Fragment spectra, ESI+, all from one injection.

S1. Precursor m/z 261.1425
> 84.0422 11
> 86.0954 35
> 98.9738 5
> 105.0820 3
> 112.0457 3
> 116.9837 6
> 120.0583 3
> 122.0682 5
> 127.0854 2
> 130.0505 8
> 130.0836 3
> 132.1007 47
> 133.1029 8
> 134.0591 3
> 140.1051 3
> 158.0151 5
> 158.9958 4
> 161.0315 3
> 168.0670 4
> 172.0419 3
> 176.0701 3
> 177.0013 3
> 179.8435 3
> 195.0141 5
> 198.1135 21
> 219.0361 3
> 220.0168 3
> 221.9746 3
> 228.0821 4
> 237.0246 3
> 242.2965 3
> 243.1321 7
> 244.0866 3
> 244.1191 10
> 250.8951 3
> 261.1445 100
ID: [M+H]+ of C11H20N2O5; a weak lead is gamma-Glutamylleucine, CC(C)CC(NC(=O)CCC(N)C(=O)O)C(=O)O or something close to it. Confidence 0.56. RT 191 s.
Structure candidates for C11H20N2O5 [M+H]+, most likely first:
- gamma-Glutamylleucine, CC(C)CC(NC(=O)CCC(N)C(=O)O)C(=O)O 0.45
- gamma-Glu-Ile, CCC(C)C(NC(=O)CCC(N)C(=O)O)C(=O)O 0.08
- other 0.47
Fragment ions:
- 86.0954 C5H12N+
- 127.0854 C6H11N2O+
- 132.1007 C6H14NO2+
- 134.0591 C8H8NO+
- 176.0701 C10H10NO2+ (loss of CH11NO3)
- 243.1321 C11H19N2O4+ (loss of H2O)
- 261.1445 precursor

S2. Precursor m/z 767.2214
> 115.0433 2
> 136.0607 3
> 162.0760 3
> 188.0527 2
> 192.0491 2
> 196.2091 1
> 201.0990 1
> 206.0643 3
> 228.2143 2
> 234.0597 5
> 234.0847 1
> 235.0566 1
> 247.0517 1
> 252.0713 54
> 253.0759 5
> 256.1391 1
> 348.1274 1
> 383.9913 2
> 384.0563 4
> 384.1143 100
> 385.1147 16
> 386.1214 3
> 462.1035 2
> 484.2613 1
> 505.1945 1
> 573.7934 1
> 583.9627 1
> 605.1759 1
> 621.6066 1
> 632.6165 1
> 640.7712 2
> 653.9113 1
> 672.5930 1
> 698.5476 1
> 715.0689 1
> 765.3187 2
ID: Likely S-N6-succinyladenosine, O=C(O)CC(Nc1ncnc2c1ncn2C1OC(CO)C(O)C1O)C(=O)O (C14H17N5O8, [2M+H]+). Another ion of the same compound would help confirm this. Confidence 0.79. RT 196 s.

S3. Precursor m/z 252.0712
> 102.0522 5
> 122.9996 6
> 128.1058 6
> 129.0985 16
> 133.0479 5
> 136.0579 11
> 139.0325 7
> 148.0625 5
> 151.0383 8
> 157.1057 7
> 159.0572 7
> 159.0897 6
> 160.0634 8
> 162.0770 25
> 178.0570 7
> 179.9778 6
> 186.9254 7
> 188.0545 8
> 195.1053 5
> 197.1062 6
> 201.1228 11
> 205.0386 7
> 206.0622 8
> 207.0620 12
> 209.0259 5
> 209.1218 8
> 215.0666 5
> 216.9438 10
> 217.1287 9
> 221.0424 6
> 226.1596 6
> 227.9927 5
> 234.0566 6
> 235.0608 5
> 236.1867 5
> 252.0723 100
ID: Composition C9H10N5O4+; not identified further. This scan alone may not settle the call. RT 197 s.

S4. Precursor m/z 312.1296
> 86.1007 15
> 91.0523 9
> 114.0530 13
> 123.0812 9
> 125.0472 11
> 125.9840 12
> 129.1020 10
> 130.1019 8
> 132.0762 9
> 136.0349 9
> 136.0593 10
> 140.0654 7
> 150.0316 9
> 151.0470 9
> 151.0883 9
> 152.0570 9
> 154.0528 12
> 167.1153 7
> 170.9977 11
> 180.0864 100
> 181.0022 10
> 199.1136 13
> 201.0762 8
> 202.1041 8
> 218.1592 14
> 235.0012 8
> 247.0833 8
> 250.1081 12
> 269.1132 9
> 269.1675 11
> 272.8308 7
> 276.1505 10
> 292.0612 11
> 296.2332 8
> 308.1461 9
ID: Likely formula C12H17N5O5 ([M+H]+, ion C12H18N5O5+). Confidence 0.84. RT 197 s.
Structure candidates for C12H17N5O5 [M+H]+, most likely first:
- N2,N2-Dimethylguanosine, CN(C)c1nc2c(ncn2C2OC(CO)C(O)C2O)c(=O)[nH]1 0.36
- CCn1c(N)c2ncn(C3OC(CO)C(O)C3O)c2nc1=O 0.04
- OCCNc1ncnc2c1ncn2C1OC(CO)C(O)C1O 0.03
- other 0.57
Fragment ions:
- 125.0472 C6H7NO2+•
- 129.1020 C6H13N2O+
- 132.0762 C4H10N3O2+
- 136.0593 C4H10NO4+
- 180.0864 C7H10N5O+
- 201.0762 C10H9N4O+

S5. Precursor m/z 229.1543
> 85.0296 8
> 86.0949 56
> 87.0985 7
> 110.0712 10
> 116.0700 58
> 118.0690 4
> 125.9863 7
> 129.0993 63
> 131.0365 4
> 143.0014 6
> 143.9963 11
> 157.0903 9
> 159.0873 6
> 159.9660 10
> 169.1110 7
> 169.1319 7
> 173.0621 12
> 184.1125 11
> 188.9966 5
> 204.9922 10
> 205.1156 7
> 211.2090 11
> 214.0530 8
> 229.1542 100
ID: Likely formula C11H20N2O3 ([M+H]+, ion C11H21N2O3+). Much of the strong signal is not assigned to this ion. RT 198 s.

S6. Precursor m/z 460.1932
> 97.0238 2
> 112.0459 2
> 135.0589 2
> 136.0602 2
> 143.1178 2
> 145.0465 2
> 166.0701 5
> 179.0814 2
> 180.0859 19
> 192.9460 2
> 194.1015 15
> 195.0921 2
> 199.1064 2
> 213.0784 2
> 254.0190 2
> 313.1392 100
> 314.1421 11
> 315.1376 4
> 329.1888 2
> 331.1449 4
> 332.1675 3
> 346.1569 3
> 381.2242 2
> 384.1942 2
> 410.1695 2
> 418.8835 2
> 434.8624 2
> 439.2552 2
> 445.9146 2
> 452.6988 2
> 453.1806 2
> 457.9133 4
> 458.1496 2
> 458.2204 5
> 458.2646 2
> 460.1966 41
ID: Likely 5-methyltetrahydrofolic acid, CN1c2c(nc(N)[nH]c2=O)NCC1CNc1ccc(C(=O)NC(CCC(=O)O)C(=O)O)cc1 (C20H25N7O6, [M+H]+). Confidence 0.75. RT 201 s.
Structure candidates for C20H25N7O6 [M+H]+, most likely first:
- 5-methyltetrahydrofolic acid, CN1c2c(nc(N)[nH]c2=O)NCC1CNc1ccc(C(=O)NC(CCC(=O)O)C(=O)O)cc1 0.75
- other 0.25
Fragment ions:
- 166.0701 C5H12NO5+
- 315.1376 C11H19N6O5+
- 460.1966 precursor

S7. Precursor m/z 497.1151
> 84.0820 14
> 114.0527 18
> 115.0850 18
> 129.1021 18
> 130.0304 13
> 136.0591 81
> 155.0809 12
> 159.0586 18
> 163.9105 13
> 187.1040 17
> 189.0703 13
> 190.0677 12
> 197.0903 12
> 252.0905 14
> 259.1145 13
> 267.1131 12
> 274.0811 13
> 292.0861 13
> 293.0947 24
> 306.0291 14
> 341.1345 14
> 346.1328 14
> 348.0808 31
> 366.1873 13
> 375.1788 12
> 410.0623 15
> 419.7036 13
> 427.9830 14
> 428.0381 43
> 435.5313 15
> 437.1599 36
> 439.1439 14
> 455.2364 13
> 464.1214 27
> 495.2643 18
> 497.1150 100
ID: Tentative composition C18H22N6O9P+. This scan alone may not settle the call. RT 203 s.

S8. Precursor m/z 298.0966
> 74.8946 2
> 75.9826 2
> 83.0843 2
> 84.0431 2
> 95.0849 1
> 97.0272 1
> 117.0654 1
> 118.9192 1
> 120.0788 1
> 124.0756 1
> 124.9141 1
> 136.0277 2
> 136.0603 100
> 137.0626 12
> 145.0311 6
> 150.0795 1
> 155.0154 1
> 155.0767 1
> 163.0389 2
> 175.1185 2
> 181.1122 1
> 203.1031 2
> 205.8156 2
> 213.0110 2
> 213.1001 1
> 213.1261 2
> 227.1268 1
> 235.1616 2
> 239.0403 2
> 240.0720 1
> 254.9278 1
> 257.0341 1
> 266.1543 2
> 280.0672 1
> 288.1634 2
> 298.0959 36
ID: Tentatively 5'-methylthioadenosine, CSCC1OC(n2cnc3c(N)ncnc32)C(O)C1O (C11H15N5O3S, [M+H]+). Class: 5'-deoxyribonucleosides. Confidence 0.56. RT 204 s.
Structure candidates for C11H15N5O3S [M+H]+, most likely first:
- 5'-methylthioadenosine, CSCC1OC(n2cnc3c(N)ncnc32)C(O)C1O 0.56
- CSC1C(O)C(CO)OC1n1cnc2c(N)ncnc21 0.12
- CC1(n2cnc3c(N)ncnc32)OC(CO)C(O)C1S 0.05
- CC(O)C1OC(n2cnc3c(N)ncnc32)C(S)C1O 0.03
- other 0.24
Fragment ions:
- 136.0603 C5H6N5+
- 145.0311 C6H9O2S+
- 298.0959 precursor

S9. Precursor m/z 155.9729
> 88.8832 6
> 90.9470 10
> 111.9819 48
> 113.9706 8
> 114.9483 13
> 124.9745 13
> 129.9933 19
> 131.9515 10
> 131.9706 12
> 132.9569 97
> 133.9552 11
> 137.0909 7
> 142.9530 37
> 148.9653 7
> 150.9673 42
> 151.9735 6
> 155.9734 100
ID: Likely inorganic or metal-containing ion. Confidence 0.80. RT 205 s.

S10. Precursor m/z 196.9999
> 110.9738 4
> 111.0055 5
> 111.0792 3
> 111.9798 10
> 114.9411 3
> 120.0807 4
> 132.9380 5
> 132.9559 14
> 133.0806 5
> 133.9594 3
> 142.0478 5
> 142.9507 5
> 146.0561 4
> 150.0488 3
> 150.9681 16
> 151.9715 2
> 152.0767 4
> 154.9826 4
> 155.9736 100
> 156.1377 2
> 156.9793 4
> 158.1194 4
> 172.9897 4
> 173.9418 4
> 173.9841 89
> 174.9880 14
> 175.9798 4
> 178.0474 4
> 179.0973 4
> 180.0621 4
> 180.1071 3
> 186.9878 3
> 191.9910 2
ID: Likely inorganic or metal-containing ion. Confidence 0.80. RT 207 s.

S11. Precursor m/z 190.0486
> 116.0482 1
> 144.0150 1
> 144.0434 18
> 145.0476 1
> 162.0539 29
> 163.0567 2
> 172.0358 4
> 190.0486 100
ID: Tentatively Kynurenic acid, O=C(O)c1cc(=O)c2ccccc2[nH]1 (C10H7NO3, [M+H]+). Confidence 0.68. RT 209 s.
Structure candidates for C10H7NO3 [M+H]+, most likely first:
- Kynurenic acid, O=C(O)c1cc(=O)c2ccccc2[nH]1 0.68
- 8-hydroxy-2-quinolinecarboxylic acid, O=C(O)c1ccc2cccc(O)c2n1 0.05
- other 0.27
Fragment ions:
- 144.0434 C9H6NO+ (loss of CH2O2)
- 162.0539 C9H8NO2+ (loss of CO)
- 190.0486 precursor

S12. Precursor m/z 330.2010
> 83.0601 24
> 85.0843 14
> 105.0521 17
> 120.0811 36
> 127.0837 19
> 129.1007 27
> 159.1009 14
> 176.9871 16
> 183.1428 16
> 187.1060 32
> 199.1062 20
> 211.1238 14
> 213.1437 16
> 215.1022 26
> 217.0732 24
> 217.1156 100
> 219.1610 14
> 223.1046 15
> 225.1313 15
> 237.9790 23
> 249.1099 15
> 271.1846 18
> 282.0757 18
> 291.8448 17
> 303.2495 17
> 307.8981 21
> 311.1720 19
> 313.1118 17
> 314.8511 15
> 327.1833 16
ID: Low-mass fragments fit 159.1009 C8H15O3+, 83.0601 C4H7N2+. No confident formula. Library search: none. RT 209 s.

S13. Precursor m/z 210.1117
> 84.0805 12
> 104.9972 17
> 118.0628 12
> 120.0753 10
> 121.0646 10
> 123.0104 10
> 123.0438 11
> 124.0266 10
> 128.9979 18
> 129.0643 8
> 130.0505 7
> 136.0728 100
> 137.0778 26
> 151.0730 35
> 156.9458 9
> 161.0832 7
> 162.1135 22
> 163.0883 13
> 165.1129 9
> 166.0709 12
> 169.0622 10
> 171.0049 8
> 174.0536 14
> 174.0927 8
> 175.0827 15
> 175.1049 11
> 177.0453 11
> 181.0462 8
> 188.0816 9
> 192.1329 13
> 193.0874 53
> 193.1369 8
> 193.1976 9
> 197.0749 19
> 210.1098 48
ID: Composition C11H16NO3+; not identified further. Much of the strong signal is not assigned to this ion. RT 211 s.

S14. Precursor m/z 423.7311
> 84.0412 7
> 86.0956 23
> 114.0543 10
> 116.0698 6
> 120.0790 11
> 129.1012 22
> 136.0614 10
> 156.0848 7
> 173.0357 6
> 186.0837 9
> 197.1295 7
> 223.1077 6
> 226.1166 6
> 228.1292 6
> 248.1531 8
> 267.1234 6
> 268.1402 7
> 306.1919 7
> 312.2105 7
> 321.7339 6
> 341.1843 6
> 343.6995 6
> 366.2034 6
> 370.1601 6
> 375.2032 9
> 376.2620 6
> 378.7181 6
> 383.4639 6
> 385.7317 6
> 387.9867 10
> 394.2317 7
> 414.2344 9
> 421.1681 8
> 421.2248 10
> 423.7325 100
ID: Low-mass fragments fit 116.0698 C5H10NO2+, 114.0543 C5H8NO2+, 86.0956 C5H12N+. Often a marker: 86.0956 (leucine or isoleucine immonium); isomers are possible. No confident formula. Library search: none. RT 212 s.

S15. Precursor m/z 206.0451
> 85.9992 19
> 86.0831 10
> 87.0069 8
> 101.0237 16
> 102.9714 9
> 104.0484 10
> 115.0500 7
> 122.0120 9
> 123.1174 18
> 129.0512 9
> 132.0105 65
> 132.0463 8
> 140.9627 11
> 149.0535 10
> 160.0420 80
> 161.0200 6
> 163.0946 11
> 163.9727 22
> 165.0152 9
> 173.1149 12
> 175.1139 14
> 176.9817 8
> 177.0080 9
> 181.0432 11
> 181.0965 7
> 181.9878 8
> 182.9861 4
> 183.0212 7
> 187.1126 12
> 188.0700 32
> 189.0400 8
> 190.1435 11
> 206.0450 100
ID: Low-mass fragments fit 104.0484 C7H6N+, 87.0069 C3H3O3+. No confident formula. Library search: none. RT 212 s.

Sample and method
Organism: Mus musculus
MS platform: Bruker impact HD (Q-TOF)
Preparation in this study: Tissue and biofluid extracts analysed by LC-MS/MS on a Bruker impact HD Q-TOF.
This injection: time: embryonic day 17.5
Data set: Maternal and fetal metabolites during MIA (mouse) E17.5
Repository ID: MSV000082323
